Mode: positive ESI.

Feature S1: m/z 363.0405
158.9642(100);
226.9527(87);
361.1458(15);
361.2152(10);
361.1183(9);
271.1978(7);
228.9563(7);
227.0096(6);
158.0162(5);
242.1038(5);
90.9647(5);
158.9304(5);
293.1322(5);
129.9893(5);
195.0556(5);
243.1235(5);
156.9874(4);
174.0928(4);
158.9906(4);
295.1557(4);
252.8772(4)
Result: Likely inorganic or metal-containing ion. (p = 0.80). Retention 12.4 min.

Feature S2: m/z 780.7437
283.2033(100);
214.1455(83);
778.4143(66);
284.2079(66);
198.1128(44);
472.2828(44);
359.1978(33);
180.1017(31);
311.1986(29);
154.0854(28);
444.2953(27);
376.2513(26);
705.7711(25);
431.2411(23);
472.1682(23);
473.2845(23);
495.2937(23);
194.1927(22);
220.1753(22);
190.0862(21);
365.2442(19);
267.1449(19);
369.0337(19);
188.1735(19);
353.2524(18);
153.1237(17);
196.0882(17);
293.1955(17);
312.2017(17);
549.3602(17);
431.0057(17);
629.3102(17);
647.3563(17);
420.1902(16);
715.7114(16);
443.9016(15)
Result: Best ion formula, uncertain: C49H98NO5+. Retention 5.8 min.

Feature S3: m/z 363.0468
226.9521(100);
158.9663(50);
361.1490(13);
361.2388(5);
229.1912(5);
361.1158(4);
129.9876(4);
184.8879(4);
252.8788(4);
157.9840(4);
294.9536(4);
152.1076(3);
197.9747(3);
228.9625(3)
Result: Likely inorganic or metal-containing ion. (p = 0.80). Retention 11.4 min.

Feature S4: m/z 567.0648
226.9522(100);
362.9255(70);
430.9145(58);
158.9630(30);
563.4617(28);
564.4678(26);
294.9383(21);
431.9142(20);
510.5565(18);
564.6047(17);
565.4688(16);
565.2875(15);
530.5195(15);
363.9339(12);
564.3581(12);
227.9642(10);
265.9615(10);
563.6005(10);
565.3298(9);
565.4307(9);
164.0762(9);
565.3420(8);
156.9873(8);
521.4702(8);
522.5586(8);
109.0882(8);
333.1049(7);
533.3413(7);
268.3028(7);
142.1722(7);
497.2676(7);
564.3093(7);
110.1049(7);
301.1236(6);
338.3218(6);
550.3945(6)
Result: Likely inorganic or metal-containing ion. This scan alone may not settle the call. (p = 0.71). Retention 12.4 min.

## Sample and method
Source: Cyanobacteria
MS platform: maXis
Preparation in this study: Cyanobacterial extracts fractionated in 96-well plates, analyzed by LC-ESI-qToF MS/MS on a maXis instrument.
Method: LC-ESI-qToF MS/MS, maXis
Data set: Cyanobacteria
Repository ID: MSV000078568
